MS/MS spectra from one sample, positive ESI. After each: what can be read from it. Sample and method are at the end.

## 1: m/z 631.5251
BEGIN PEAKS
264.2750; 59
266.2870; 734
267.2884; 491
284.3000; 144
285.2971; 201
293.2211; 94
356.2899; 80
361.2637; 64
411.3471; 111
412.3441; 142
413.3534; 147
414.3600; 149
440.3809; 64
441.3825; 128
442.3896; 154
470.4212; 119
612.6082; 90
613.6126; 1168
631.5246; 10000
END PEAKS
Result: Ion formula probably C38H72NaO5+. This ion alone may not settle the call. Retention time: 487 s.

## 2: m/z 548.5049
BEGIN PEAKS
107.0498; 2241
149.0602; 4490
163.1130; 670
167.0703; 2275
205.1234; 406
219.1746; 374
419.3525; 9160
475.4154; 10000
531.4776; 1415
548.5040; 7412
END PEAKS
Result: Likely Irganox 1076, CCCCCCCCCCCCCCCCCCOC(=O)CCc1cc(C(C)(C)C)c(O)c(C(C)(C)C)c1 or a close isomer (C35H62O3, [M+NH4]+). Class: Fatty Acyls. Retention time: 484 s.
Ranked candidates for C35H62O3 [M+NH4]+: Irganox 1076, CCCCCCCCCCCCCCCCCCOC(=O)CCc1cc(C(C)(C)C)c(O)c(C(C)(C)C)c1: 0.39; octadecyl 3-(2,3-ditert-butyl-4-hydroxyphenyl)propanoate, CCCCCCCCCCCCCCCCCCOC(=O)CCc1ccc(O)c(C(C)(C)C)c1C(C)(C)C: 0.03; none of these: 0.58
Annotated peaks: 107.0498 C7H7O+; 149.0602 C9H9O2+; 163.1130 C11H15O+; 167.0703 C9H11O3+; 205.1234 C13H17O2+; 419.3525 C27H47O3+ (loss of C8H19N); 475.4154 C31H55O3+ (loss of C4H11N); 531.4776 C35H63O3+ (loss of NH3); 548.5040 C35H66NO3+ (precursor)

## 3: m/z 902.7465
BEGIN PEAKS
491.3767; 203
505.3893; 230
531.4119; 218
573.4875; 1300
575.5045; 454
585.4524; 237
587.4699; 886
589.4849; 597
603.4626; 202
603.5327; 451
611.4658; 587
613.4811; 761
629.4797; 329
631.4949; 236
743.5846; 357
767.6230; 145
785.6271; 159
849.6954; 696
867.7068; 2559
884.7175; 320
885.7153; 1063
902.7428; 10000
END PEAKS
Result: Ion formula probably C55H100NO8+. Retention time: 489 s.
Annotated peaks: 505.3893 C31H53O5+; 573.4875 C37H65O4+; 575.5045 C37H67O4+; 585.4524 C37H61O5+; 587.4699 C37H63O5+; 589.4849 C37H65O5+; 603.4626 C37H63O6+; 603.5327 C39H71O4+; 613.4811 C39H65O5+; 629.4797 C39H65O6+; 631.4949 C39H67O6+; 743.5846 C46H79O7+ (loss of C9H21NO); 785.6271 C49H85O7+ (loss of C6H15NO); 849.6954 C55H93O6+ (loss of 2 H2O + NH3); 867.7068 C55H95O7+ (loss of H2O + NH3); 885.7153 C55H97O8+ (loss of NH3); 902.7428 C55H100NO8+ (precursor)

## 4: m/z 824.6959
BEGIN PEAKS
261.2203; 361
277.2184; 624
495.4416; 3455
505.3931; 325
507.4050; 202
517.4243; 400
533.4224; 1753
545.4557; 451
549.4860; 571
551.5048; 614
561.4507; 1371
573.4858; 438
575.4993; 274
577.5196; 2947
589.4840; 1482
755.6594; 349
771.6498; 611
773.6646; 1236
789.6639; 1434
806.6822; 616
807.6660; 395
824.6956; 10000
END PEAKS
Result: Ion formula probably C49H94NO8+. This ion alone may not settle the call. Retention time: 501 s.
Annotated peaks: 261.2203 C18H29O+; 495.4416 C31H59O4+; 507.4050 C31H55O5+; 549.4860 C35H65O4+; 551.5048 C35H67O4+; 577.5196 C37H69O4+; 771.6498 C49H87O6+ (loss of 2 H2O + NH3); 789.6639 C49H89O7+ (loss of H2O + NH3); 806.6822 C49H92NO7+ (loss of H2O); 824.6956 C49H94NO8+ (precursor)

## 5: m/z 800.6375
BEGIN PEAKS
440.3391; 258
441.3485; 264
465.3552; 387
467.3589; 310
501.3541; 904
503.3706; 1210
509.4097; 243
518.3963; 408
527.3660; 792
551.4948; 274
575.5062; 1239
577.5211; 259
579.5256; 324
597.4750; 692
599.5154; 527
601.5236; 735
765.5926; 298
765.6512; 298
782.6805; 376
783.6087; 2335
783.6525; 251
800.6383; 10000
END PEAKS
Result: Ion formula probably C47H87NNaO7+. This ion alone may not settle the call. Retention time: 485 s.
Annotated peaks: 440.3391 C25H46NO5+; 501.3541 C29H50NaO5+; 509.4097 C30H55NO5+•; 575.5062 C37H67O4+; 597.4750 C35H65O7+; 601.5236 C39H69O4+ (loss of C8H18NNaO3); 783.6087 C47H84NaO7+ (loss of NH3); 800.6383 C47H87NNaO7+ (precursor)

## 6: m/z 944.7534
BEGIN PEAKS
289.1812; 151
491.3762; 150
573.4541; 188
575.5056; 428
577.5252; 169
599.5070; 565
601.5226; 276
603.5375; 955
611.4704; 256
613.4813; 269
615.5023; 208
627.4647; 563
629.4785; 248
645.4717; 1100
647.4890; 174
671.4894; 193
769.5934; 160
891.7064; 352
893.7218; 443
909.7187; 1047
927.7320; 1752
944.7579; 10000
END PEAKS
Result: Ion formula probably C57H102NO9+. Retention time: 492 s.
Annotated peaks: 289.1812 C18H25O3+; 573.4541 C36H61O5+; 575.5056 C37H67O4+; 599.5070 C39H67O4+; 601.5226 C39H69O4+; 603.5375 C39H71O4+; 611.4704 C39H63O5+; 613.4813 C39H65O5+; 615.5023 C39H67O5+; 627.4647 C39H63O6+; 629.4785 C39H65O6+; 645.4717 C39H65O7+; 647.4890 C39H67O7+; 671.4894 C41H67O7+; 769.5934 C48H81O7+ (loss of C9H21NO2); 891.7064 C57H95O7+ (loss of 2 H2O + NH3); 909.7187 C57H97O8+ (loss of H2O + NH3); 927.7320 C57H99O9+ (loss of NH3); 944.7579 C57H102NO9+ (precursor)

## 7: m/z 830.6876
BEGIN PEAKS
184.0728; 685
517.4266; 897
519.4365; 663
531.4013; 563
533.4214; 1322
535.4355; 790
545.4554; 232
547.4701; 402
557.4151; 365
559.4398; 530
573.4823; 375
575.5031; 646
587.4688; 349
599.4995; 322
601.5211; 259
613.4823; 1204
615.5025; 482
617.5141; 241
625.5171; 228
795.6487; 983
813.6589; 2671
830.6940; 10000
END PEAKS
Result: Ion C51H92NO7+, likely [M+NH4]+ of C51H88O7; structure open. Retention time: 493 s.
Annotated peaks: 184.0728 C9H12O4+•; 517.4266 C33H57O4+; 531.4013 C33H55O5+; 533.4214 C33H57O5+; 535.4355 C33H59O5+; 545.4554 C35H61O4+; 547.4701 C35H63O4+; 559.4398 C35H59O5+; 575.5031 C37H67O4+; 587.4688 C37H63O5+; 601.5211 C39H69O4+; 613.4823 C39H65O5+; 615.5025 C39H67O5+; 617.5141 C39H69O5+; 625.5171 C41H69O4+; 795.6487 C51H87O6+ (loss of H2O + NH3); 813.6589 C51H89O7+ (loss of NH3); 830.6940 C51H92NO7+ (precursor)

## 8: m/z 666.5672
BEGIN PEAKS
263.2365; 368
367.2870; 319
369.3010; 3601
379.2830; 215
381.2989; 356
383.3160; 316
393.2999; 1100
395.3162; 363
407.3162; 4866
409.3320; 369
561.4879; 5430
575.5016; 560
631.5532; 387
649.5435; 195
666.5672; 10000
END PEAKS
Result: Ion C40H76NO6+, likely [M+NH4]+ of C40H72O6; structure open. Retention time: 492 s.
Annotated peaks: 263.2365 C18H31O+; 367.2870 C22H39O4+; 369.3010 C22H41O4+; 381.2989 C23H41O4+; 383.3160 C23H43O4+; 393.2999 C24H41O4+; 395.3162 C24H43O4+; 407.3162 C25H43O4+; 409.3320 C25H45O4+; 561.4879 C36H65O4+ (loss of C4H11NO2); 575.5016 C37H67O4+ (loss of C3H9NO2); 666.5672 C40H76NO6+ (precursor)

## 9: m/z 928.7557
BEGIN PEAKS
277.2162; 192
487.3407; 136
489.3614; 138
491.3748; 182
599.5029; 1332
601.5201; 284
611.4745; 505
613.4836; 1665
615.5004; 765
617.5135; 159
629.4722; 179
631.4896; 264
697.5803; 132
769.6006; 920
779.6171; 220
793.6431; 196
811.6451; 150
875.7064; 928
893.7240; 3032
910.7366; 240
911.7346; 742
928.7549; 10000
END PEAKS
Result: Ion formula probably C57H102NO8+. Retention time: 492 s.
Annotated peaks: 277.2162 C18H29O2+; 487.3407 C30H47O5+; 491.3748 C30H51O5+; 599.5029 C39H67O4+; 601.5201 C39H69O4+; 611.4745 C35H65NO7+•; 613.4836 C39H65O5+; 615.5004 C39H67O5+; 617.5135 C39H69O5+; 631.4896 C39H67O6+; 697.5803 C45H77O5+; 769.6006 C48H81O7+ (loss of C9H21NO); 811.6451 C51H87O7+ (loss of C6H15NO); 893.7240 C57H97O7+ (loss of H2O + NH3); 911.7346 C57H99O8+ (loss of NH3); 928.7549 C57H102NO8+ (precursor)

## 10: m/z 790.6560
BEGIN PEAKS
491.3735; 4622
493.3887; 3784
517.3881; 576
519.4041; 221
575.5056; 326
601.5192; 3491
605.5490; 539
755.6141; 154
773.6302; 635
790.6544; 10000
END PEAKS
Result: Ion formula probably C48H88NO7+. Retention time: 484 s.
Annotated peaks: 491.3735 C30H51O5+; 493.3887 C30H53O5+; 517.3881 C32H53O5+; 519.4041 C32H55O5+; 575.5056 C37H67O4+; 601.5192 C39H69O4+ (loss of C9H19NO3); 605.5490 C39H73O4+ (loss of C9H15NO3); 773.6302 C48H85O7+ (loss of NH3); 790.6544 C48H88NO7+ (precursor)

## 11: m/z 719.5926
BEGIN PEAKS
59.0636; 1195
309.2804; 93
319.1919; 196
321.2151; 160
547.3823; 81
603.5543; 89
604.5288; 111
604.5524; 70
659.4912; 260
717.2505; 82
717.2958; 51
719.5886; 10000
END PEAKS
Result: Ion formula probably C43H79N2O6+. This ion alone may not settle the call. Retention time: 483 s.

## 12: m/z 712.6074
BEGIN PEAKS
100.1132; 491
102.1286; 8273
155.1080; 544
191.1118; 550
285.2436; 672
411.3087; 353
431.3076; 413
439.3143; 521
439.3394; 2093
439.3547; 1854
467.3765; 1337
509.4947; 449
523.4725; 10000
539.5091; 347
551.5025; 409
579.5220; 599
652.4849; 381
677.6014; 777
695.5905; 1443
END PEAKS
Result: Ion formula probably C42H82NO7+. A better scan would help confirm this. Retention time: 493 s.
Annotated peaks: 285.2436 C17H33O3+; 439.3394 C26H47O5+; 467.3765 C28H51O5+; 509.4947 C33H65O3+; 523.4725 C33H63O4+ (loss of C9H19NO3); 551.5025 C35H67O4+ (loss of C7H15NO3)

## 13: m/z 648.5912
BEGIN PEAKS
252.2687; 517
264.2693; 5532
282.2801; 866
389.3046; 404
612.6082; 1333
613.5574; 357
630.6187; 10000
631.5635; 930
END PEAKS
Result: Ion formula C41H78NO4+; adduct and structure open. Much of the strong signal is not assigned to this ion. Retention time: 498 s.

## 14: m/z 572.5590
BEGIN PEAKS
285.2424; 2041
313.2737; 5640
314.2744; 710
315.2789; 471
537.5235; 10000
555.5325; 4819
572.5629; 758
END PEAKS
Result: Ion formula probably C35H74NO4+. Retention time: 498 s.
Annotated peaks: 285.2424 C17H33O3+; 313.2737 C19H37O3+; 537.5235 C35H69O3+ (loss of H2O + NH3); 555.5325 C35H71O4+ (loss of NH3); 572.5629 C35H74NO4+ (precursor)

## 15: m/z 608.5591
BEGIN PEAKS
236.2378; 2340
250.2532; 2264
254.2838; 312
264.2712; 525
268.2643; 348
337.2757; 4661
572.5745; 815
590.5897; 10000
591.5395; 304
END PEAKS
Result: Ion formula C38H74NO4+; adduct and structure open. Retention time: 487 s.

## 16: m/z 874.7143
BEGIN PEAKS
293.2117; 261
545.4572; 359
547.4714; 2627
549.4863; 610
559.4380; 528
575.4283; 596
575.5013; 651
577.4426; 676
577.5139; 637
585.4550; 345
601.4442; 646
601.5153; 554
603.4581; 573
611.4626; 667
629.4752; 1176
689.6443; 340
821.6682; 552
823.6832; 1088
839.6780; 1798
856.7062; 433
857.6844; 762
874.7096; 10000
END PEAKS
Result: Ion formula probably C53H96NO8+. Retention time: 497 s.
Annotated peaks: 293.2117 C18H29O3+; 545.4572 C35H61O4+; 547.4714 C35H63O4+; 549.4863 C35H65O4+; 559.4380 C35H59O5+; 575.4283 C35H59O6+; 575.5013 C37H67O4+; 585.4550 C37H61O5+; 601.4442 C37H61O6+; 629.4752 C39H65O6+; 689.6443 C45H85O4+ (loss of C8H11NO4); 821.6682 C53H89O6+ (loss of 2 H2O + NH3); 839.6780 C53H91O7+ (loss of H2O + NH3); 856.7062 C53H94NO7+ (loss of H2O); 857.6844 C53H93O8+ (loss of NH3); 874.7096 C53H96NO8+ (precursor)

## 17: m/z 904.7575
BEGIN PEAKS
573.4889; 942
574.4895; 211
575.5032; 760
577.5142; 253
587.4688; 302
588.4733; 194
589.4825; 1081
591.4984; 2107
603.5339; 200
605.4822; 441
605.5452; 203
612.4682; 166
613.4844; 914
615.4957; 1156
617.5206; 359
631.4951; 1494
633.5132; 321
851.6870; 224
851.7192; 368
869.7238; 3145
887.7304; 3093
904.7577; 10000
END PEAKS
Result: Ion formula probably C55H102NO8+. Retention time: 491 s.
Annotated peaks: 573.4889 C37H65O4+; 575.5032 C37H67O4+; 587.4688 C37H63O5+; 589.4825 C37H65O5+; 591.4984 C37H67O5+; 603.5339 C39H71O4+; 615.4957 C39H67O5+; 631.4951 C39H67O6+; 633.5132 C39H69O6+; 851.7192 C51H97NO8+•; 869.7238 C55H97O7+ (loss of H2O + NH3); 887.7304 C55H99O8+ (loss of NH3); 904.7577 C55H102NO8+ (precursor)

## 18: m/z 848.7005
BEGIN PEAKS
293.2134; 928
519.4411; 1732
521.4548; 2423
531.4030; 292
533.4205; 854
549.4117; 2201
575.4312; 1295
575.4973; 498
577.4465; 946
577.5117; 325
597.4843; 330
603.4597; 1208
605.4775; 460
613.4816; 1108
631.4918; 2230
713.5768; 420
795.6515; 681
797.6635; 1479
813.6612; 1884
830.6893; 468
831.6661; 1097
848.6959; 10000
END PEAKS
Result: Ion formula probably C51H94NO8+. Retention time: 486 s.
Annotated peaks: 293.2134 C21H27N+•; 519.4411 C33H59O4+; 521.4548 C33H61O4+; 531.4030 C33H55O5+; 533.4205 C33H57O5+; 549.4117 C33H57O6+; 575.4312 C35H59O6+; 577.4465 C35H61O6+; 603.4597 C37H63O6+; 605.4775 C37H65O6+; 631.4918 C39H67O6+; 795.6515 C51H87O6+ (loss of 2 H2O + NH3); 813.6612 C51H89O7+ (loss of H2O + NH3); 830.6893 C51H92NO7+ (loss of H2O); 831.6661 C51H91O8+ (loss of NH3); 848.6959 C51H94NO8+ (precursor)

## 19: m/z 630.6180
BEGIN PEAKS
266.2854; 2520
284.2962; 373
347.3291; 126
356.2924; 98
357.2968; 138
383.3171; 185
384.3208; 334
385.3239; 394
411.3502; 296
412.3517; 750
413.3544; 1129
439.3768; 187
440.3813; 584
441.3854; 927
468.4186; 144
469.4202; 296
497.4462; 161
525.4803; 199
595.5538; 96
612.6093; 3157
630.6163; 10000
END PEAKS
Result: Likely N-(3-hydroxyoctadec-4-en-2-yl)tetracosa-2,4-dienamide, CCCCCCCCCCCCCC=CC(O)C(C)NC(=O)C=CC=CCCCCCCCCCCCCCCCCCCC or a close isomer (C42H79NO2, [M+H]+). Retention time: 487 s.
Ranked candidates for C42H79NO2 [M+H]+: N-(3-hydroxyoctadec-4-en-2-yl)tetracosa-2,4-dienamide, CCCCCCCCCCCCCC=CC(O)C(C)NC(=O)C=CC=CCCCCCCCCCCCCCCCCCCC: 0.72; none of these: 0.28
Annotated peaks: 266.2854 C18H36N+; 284.2962 C18H38NO+; 347.3291 C24H43O+; 612.6093 C42H78NO+ (loss of H2O); 630.6163 C42H80NO2+ (precursor)

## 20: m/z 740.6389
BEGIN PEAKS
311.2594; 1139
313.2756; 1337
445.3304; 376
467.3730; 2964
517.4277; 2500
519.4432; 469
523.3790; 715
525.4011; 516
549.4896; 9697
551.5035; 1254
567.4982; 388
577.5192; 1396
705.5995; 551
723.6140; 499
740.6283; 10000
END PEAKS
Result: Ion C44H86NO7+, likely [M+NH4]+ of C44H82O7; structure open. Retention time: 490 s.
Ranked candidates for C44H82O7 [M+NH4]+: CCCCCCCCCCCCCCCC(=O)OCC(COC(=O)CCCCCCCCCCCCCCC)OC(=O)CC(C)C(C)C(C)C=O: 0.14; none of these: 0.86
Annotated peaks: 311.2594 C19H35O3+; 313.2756 C19H37O3+; 467.3730 C28H51O5+; 549.4896 C35H65O4+ (loss of C9H21NO3); 551.5035 C35H67O4+ (loss of C9H19NO3); 577.5192 C37H69O4+ (loss of C7H17NO3); 705.5995 C44H81O6+ (loss of H2O + NH3); 723.6140 C44H83O7+ (loss of NH3)

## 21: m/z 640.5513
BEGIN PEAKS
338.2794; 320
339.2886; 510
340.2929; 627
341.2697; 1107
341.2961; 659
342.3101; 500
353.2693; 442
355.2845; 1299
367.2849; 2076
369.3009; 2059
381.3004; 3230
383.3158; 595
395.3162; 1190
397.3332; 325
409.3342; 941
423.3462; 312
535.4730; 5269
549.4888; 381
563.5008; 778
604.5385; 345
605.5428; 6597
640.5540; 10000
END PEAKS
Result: Ion formula probably C38H74NO6+. Retention time: 485 s.
Annotated peaks: 339.2886 C21H39O3+; 341.2697 C20H37O4+; 353.2693 C21H37O4+; 355.2845 C21H39O4+; 367.2849 C22H39O4+; 369.3009 C22H41O4+; 381.3004 C23H41O4+; 383.3158 C23H43O4+; 395.3162 C24H43O4+; 397.3332 C24H45O4+; 409.3342 C25H45O4+; 423.3462 C26H47O4+; 535.4730 C34H63O4+ (loss of C4H11NO2); 549.4888 C35H65O4+ (loss of C3H9NO2); 563.5008 C36H67O4+ (loss of C2H7NO2); 640.5540 C38H74NO6+ (precursor)

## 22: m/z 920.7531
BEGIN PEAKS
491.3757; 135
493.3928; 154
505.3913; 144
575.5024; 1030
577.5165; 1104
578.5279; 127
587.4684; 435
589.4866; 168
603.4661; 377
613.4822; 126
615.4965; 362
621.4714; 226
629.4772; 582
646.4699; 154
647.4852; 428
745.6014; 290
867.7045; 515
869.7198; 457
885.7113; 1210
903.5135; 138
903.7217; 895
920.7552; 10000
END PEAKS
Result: Ion formula probably C55H102NO9+. A better scan would help confirm this. Retention time: 491 s.
Annotated peaks: 491.3757 C30H51O5+; 493.3928 C33H51NO2+•; 505.3913 C31H53O5+; 575.5024 C37H67O4+; 577.5165 C37H69O4+; 587.4684 C37H63O5+; 589.4866 C37H65O5+; 603.4661 C37H63O6+; 615.4965 C39H67O5+; 621.4714 C37H65O7+; 647.4852 C39H67O7+; 745.6014 C46H81O7+ (loss of C9H21NO2); 867.7045 C55H95O7+ (loss of 2 H2O + NH3); 920.7552 C55H102NO9+ (precursor)

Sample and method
Sample origin: Homo sapiens
Time: 7 days
Method: positive ion mode
Material: white adipose tissue
Dose: 1 uM
Study: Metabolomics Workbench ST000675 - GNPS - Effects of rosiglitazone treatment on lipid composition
